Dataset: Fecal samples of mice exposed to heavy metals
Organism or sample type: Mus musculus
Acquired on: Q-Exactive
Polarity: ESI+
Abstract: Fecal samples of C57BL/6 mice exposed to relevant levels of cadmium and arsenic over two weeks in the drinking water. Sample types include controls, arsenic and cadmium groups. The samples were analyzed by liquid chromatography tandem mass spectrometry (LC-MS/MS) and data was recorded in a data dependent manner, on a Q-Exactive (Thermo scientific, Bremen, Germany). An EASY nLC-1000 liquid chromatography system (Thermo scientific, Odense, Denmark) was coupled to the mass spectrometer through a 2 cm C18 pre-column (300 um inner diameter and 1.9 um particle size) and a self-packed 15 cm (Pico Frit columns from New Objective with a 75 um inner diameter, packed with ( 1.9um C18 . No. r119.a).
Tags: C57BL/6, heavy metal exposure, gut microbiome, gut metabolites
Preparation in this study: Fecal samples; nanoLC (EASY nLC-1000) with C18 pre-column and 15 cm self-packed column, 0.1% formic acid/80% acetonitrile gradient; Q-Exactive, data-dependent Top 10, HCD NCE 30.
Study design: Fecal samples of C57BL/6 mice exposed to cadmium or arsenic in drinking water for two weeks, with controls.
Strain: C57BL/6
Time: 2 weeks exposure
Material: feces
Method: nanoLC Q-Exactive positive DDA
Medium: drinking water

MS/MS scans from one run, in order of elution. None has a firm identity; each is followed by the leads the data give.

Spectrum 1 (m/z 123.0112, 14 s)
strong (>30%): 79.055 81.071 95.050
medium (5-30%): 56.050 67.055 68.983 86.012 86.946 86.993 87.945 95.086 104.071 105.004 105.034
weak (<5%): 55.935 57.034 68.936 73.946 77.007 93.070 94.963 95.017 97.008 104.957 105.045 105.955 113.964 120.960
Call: Ion formula probably C3H7O3S+. Some main peaks are unassigned, so the spectrum may be mixed.

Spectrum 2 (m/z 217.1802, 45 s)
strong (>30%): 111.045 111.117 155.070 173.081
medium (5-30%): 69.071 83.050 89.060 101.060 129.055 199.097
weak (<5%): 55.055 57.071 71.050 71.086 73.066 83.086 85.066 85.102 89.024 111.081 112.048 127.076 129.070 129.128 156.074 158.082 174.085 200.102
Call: Ion C12H25O3+, likely [M+H]+ of C12H24O3; structure open.

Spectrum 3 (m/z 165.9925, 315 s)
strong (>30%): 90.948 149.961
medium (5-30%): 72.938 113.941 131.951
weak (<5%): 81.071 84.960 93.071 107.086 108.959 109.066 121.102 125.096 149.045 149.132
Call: Reads as inorganic or metal-containing ion.

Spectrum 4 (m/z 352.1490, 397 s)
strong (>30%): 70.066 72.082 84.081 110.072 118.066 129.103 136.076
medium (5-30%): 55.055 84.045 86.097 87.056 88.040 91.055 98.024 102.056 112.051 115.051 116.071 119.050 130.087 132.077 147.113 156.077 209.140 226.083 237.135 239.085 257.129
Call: Fragments with one fitting formula: 156.077 C6H10N3O2+, 147.113 C6H15N2O2+, 118.066 C8H8N+, 116.071 C5H10NO2+, 115.051 C4H7N2O2+, 102.056 C4H8NO2+, 98.024 C4H4NO2+, 91.055 C7H7+, 88.040 C3H6NO2+, 87.056 C3H7N2O+, 86.097 C5H12N+, 84.081 C5H10N+, 84.045 C4H6NO+, 72.082 C4H10N+, 70.066 C4H8N+, 55.055 C4H7+. Possible markers: 84.081 (lysine or pipecolate immonium), 84.045 (glutamate or glutamine fragment), 70.066 (proline immonium).

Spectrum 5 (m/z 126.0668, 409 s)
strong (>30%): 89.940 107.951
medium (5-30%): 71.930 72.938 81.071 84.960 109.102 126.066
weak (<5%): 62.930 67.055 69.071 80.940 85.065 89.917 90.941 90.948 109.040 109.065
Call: Ion formula probably C5H8N3O+. Some main peaks are unassigned, so the spectrum may be mixed.

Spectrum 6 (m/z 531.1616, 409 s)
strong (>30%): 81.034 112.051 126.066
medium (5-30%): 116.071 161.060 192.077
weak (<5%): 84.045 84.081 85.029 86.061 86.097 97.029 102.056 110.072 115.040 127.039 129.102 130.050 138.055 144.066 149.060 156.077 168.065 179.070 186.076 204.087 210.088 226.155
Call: Fragments with one fitting formula: 126.066 C5H8N3O+, 116.071 C5H10NO2+, 81.034 C5H5O+.

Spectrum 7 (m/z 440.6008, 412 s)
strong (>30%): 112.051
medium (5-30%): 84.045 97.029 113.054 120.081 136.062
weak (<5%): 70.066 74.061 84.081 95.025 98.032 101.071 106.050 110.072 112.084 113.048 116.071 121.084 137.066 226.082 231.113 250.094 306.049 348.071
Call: Fragments with one fitting formula: 120.081 C8H10N+, 112.051 C4H6N3O+, 84.045 C4H6NO+. Possible markers: 120.081 (phenylalanine immonium).

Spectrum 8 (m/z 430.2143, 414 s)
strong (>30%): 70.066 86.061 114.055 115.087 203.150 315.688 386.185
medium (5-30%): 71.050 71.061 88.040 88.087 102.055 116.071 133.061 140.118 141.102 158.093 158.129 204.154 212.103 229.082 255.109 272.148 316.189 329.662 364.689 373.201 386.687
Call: Fragments with one fitting formula: 158.129 C7H16N3O+, 158.093 C6H12N3O2+, 140.118 C7H14N3+, 116.071 C5H10NO2+, 115.087 C5H11N2O+, 114.055 C5H8NO2+, 102.055 C4H8NO2+, 88.087 C3H10N3+, 88.040 C3H6NO2+, 86.061 C4H8NO+, 71.061 C3H7N2+, 71.050 C4H7O+, 70.066 C4H8N+. Possible markers: 70.066 (proline immonium).

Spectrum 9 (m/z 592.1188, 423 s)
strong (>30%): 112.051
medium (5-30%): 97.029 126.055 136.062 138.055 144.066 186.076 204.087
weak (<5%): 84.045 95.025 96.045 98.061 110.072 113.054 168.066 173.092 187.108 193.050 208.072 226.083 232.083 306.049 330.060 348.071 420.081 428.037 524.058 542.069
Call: Ion formula probably C20H24N7NaO11P+. This ion alone may not settle the call.
Annotated peaks: m/z 97.029 C5H5O2+ | m/z 112.051 C4H6N3O+ | m/z 126.055 C6H8NO2+

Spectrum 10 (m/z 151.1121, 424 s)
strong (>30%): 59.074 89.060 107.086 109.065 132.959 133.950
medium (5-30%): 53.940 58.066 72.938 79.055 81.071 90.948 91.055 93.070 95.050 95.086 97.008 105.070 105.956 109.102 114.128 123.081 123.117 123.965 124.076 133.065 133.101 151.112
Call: Composition C10H15O+; not identified further.

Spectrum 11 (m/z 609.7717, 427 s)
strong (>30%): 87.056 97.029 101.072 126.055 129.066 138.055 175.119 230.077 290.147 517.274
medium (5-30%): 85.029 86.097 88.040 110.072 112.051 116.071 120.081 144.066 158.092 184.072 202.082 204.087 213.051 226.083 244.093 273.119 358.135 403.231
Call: Fragments with one fitting formula: 158.092 C6H12N3O2+, 144.066 C6H10NO3+, 129.066 C5H9N2O2+, 120.081 C8H10N+, 116.071 C5H10NO2+, 101.072 C4H9N2O+, 97.029 C5H5O2+, 88.040 C3H6NO2+, 87.056 C3H7N2O+, 86.097 C5H12N+, 85.029 C4H5O2+.

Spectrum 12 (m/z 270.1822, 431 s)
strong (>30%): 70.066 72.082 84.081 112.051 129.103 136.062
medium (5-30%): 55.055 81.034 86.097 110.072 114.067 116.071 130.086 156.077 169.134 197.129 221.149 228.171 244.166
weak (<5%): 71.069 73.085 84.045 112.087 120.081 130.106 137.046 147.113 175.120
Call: Fragments with one fitting formula: 156.077 C6H10N3O2+, 116.071 C5H10NO2+, 86.097 C5H12N+, 84.081 C5H10N+, 81.034 C5H5O+, 72.082 C4H10N+, 70.066 C4H8N+, 55.055 C4H7+. Possible markers: 84.081 (lysine or pipecolate immonium), 70.066 (proline immonium).

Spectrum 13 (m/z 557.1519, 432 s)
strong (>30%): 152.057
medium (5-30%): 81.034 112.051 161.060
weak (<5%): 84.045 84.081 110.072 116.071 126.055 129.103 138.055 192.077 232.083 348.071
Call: [M+H]+ of C19H25N8O10P; a weak lead is Nc1ccn(C2CC(O)C(COP(=O)(O)OC3CC(n4cnc5c(=O)[nH]c(N)nc54)OC3CO)O2)c(=O)n1 or something close to it.
Possible structures for C19H25N8O10P [M+H]+ (probability): N=c1ccn(C2CC(OP(=O)(O)OCC3OC(n4cnc5c(O)nc(=N)[nH]c54)CC3O)C(CO)O2)c(O)n1, p=16% | Nc1ccn(C2CC(O)C(COP(=O)(O)OC3CC(n4cnc5c(=O)[nH]c(N)nc54)OC3CO)O2)c(=O)n1, p=4% | something else, p=80%
Annotated peaks: m/z 81.034 C5H5O+ | m/z 112.051 C4H6N3O+

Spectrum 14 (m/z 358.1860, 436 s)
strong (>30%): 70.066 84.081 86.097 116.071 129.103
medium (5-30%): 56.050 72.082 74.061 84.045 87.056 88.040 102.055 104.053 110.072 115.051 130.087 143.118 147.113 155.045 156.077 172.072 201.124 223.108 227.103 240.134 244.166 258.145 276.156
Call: Fragments with one fitting formula: 172.072 C6H10N3O3+, 156.077 C6H10N3O2+, 155.045 C6H7N2O3+, 147.113 C6H15N2O2+, 116.071 C5H10NO2+, 115.051 C4H7N2O2+, 102.055 C4H8NO2+, 88.040 C3H6NO2+, 87.056 C3H7N2O+, 86.097 C5H12N+, 84.081 C5H10N+, 84.045 C4H6NO+, 74.061 C3H8NO+, 72.082 C4H10N+, 70.066 C4H8N+, 56.050 C3H6N+. Possible markers: 86.097 (leucine or isoleucine immonium), 84.081 (lysine or pipecolate immonium), 70.066 (proline immonium).

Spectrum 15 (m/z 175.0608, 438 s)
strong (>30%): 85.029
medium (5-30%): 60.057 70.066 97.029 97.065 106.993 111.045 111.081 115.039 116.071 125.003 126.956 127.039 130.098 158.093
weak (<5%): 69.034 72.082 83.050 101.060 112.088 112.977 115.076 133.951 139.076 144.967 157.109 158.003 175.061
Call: Fragments with one fitting formula: 115.039 C5H7O3+, 111.045 C6H7O2+, 97.065 C6H9O+, 97.029 C5H5O2+, 85.029 C4H5O2+, 70.066 C4H8N+. Possible markers: 70.066 (proline immonium).
